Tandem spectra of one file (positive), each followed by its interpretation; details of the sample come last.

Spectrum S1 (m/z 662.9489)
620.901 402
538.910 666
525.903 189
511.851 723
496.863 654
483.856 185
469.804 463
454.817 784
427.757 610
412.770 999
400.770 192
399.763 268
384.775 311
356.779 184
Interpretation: Reads as inorganic or metal-containing ion. Observed at 42.8 min.

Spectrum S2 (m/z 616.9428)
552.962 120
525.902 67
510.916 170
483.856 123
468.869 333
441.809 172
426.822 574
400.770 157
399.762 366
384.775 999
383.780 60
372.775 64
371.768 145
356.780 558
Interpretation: Reads as inorganic or metal-containing ion. Observed at 42.8 min.

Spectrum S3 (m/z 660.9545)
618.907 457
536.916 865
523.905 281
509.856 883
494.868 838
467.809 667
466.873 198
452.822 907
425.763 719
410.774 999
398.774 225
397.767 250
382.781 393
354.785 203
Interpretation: Reads as inorganic or metal-containing ion. Observed at 42.2 min.

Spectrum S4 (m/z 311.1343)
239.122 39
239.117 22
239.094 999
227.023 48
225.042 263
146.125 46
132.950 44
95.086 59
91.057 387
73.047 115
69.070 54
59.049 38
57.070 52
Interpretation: Reads as siloxane background ion. This scan alone may not settle the call. Observed at 42.3 min.

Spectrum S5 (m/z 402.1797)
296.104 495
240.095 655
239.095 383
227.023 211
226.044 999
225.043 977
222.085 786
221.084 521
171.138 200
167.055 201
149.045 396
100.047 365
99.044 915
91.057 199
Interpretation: Small ions: 171.138 C10H19O2+, 99.044 C5H7O2+. Formula: undetermined. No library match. Observed at 42.4 min.

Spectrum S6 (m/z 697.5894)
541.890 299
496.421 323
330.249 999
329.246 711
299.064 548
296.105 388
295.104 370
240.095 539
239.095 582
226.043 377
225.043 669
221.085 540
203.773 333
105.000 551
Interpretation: Composition C47H78NaO2+; not identified further. This scan alone may not settle the call. Some main peaks are unassigned, so the spectrum may be mixed. Observed at 42.5 min.

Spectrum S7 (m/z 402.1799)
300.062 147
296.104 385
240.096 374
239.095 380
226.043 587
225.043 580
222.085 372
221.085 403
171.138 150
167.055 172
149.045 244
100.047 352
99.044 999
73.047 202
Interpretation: Small ions: 99.044 C5H7O2+. Formula: undetermined. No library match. Observed at 42.8 min.

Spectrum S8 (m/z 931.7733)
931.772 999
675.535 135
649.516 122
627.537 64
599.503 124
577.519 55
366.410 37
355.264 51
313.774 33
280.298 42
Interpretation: Ion formula probably C59H104NaO6+. Another ion of the same compound would help confirm this. Observed at 42.8 min.

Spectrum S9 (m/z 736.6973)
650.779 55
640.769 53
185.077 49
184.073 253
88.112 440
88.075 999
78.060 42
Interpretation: Ion formula probably C50H90NO2+. Observed at 42.2 min.

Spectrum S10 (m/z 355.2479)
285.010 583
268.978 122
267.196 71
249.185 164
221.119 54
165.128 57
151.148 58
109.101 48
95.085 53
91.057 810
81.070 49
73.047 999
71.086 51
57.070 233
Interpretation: Reads as siloxane background ion. Observed at 42.3 min.

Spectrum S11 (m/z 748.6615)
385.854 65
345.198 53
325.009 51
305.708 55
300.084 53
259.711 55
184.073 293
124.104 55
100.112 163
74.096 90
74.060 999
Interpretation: Small ions: 100.112 C6H14N+, 74.096 C4H12N+, 74.060 C3H8NO+. Formula: undetermined. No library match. Observed at 42.5 min.

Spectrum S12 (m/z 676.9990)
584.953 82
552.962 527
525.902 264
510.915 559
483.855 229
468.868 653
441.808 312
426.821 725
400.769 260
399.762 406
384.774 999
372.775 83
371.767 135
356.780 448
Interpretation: Reads as inorganic or metal-containing ion. Observed at 42.2 min.

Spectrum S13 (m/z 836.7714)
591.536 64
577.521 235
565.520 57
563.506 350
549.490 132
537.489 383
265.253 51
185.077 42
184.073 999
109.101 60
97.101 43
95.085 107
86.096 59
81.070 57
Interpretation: Small ions: 109.101 C8H13+, 95.085 C7H11+, 86.096 C5H12N+, 81.070 C6H9+. Formula: undetermined. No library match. Observed at 42.3 min.

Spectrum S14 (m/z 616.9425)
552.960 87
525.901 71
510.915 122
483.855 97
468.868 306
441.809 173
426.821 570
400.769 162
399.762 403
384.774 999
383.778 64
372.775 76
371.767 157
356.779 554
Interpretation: Reads as inorganic or metal-containing ion. Observed at 42.2 min.

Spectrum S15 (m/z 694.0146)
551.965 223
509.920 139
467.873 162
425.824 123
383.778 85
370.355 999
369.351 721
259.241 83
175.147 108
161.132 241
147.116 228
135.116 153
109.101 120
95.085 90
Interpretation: Small ions: 161.132 C12H17+, 147.116 C11H15+, 135.116 C10H15+, 109.101 C8H13+, 95.085 C7H11+. Formula: undetermined. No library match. Observed at 42.5 min.

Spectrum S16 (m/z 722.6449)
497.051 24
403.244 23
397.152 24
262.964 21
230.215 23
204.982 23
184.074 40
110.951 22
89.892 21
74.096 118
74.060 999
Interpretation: Small ions: 74.096 C4H12N+, 74.060 C3H8NO+. Formula: undetermined. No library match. Observed at 42.3 min.

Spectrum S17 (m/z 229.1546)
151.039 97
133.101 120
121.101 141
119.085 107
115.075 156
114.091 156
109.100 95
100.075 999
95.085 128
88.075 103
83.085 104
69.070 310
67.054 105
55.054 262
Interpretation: Ion formula probably C11H21N2O3+. This scan alone may not settle the call. Observed at 42.3 min.
Fragment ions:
55.054 C4H7+ (loss of C7H14N2O3)
67.054 C5H7+ (loss of C6H14N2O3)
69.070 C5H9+ (loss of C6H12N2O3)
83.085 C6H11+ (loss of C5H10N2O3)
88.075 C4H10NO+ (loss of C7H11NO2)
95.085 C7H11+ (loss of C4H10N2O3)
100.075 C5H10NO+ (loss of C6H11NO2)
109.100 C8H13+ (loss of C3H8N2O3)
114.091 C6H12NO+ (loss of C5H9NO2)
115.075 C6H11O2+ (loss of C5H10N2O)
119.085 C9H11+ (loss of C2H10N2O3)
121.101 C9H13+ (loss of C2H8N2O3)
133.101 C10H13+ (loss of CH8N2O3)

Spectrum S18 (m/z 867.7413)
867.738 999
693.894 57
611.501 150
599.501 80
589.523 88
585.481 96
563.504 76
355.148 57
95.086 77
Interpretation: Composition C54H100NaO6+; not identified further. This scan alone may not settle the call. Observed at 42.6 min.

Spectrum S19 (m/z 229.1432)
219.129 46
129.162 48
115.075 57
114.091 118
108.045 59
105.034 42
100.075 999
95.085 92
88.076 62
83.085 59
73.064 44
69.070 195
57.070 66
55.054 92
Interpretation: Small ions: 115.075 C6H11O2+, 95.085 C7H11+, 83.085 C6H11+, 69.070 C5H9+, 57.070 C4H9+, 55.054 C4H7+. Formula: undetermined. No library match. Observed at 42.7 min.

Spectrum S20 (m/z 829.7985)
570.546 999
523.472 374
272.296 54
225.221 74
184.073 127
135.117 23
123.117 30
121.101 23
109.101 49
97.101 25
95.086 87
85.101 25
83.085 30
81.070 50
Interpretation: Small ions: 95.086 C7H11+, 81.070 C6H9+. Formula: undetermined. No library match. Observed at 42.2 min.

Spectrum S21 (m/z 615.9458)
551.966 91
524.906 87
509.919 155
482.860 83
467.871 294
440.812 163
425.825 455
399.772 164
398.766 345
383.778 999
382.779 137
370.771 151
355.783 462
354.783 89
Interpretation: Reads as inorganic or metal-containing ion. Observed at 42.6 min.

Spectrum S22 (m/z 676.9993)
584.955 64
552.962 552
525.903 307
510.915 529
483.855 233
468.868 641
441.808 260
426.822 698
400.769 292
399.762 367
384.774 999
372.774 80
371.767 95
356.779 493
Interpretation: Reads as inorganic or metal-containing ion. Observed at 42.6 min.

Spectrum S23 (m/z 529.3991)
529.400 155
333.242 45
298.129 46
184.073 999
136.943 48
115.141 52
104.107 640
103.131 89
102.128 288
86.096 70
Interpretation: Small ions: 104.107 C5H14NO+, 102.128 C6H16N+, 86.096 C5H12N+. Formula candidates: C32H53N2O4+ (score 0.25, explains 75%). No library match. Observed at 42.6 min.

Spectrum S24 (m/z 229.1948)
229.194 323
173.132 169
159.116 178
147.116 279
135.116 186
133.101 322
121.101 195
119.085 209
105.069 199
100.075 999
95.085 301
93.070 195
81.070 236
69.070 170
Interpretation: Ion formula probably C17H25+. Observed at 42.2 min.
Fragment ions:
69.070 C5H9+ (loss of C12H16)
81.070 C6H9+ (loss of C11H16)
93.070 C7H9+ (loss of C10H16)
95.085 C7H11+ (loss of C10H14)
105.069 C8H9+ (loss of C9H16)
119.085 C9H11+ (loss of C8H14)
121.101 C9H13+ (loss of C8H12)
133.101 C10H13+ (loss of C7H12)
135.116 C10H15+ (loss of C7H10)
147.116 C11H15+ (loss of C6H10)
159.116 C12H15+ (loss of C5H10)
173.132 C13H17+ (loss of C4H8)
229.194 precursor

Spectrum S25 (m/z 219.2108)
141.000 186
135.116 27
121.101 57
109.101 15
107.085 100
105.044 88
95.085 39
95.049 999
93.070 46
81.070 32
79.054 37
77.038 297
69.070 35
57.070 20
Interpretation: Ion formula probably C16H27+. The call may need more than this one scan. Some main peaks are unassigned, so the spectrum may be mixed. Observed at 42.2 min.

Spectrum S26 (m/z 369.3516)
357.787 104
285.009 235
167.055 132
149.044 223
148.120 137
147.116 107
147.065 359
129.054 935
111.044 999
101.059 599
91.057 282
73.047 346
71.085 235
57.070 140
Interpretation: Ion formula probably C27H45+. The call may need more than this one scan. Some main peaks are unassigned, so the spectrum may be mixed. Observed at 42.5 min.

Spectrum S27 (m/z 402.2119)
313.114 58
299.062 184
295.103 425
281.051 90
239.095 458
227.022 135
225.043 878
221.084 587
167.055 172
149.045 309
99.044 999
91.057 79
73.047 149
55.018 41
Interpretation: Reads as siloxane background ion. Observed at 42.5 min.

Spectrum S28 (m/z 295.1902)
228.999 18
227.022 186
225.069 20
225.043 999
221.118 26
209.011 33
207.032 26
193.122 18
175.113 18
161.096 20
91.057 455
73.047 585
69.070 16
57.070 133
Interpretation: Reads as siloxane background ion. Observed at 42.3 min.

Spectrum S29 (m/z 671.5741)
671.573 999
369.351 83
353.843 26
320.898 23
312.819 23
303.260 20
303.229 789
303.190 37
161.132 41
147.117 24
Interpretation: A weak lead: CE 18:2, C45H76O2, [M+Na]+. Observed at 42.8 min.
Fragment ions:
161.132 C12H17+
303.229 C18H32NaO2+
369.351 C27H45+
671.573 precursor

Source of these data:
Source: Homo sapiens
Instrument: Orbitrap Eclipse
Sample: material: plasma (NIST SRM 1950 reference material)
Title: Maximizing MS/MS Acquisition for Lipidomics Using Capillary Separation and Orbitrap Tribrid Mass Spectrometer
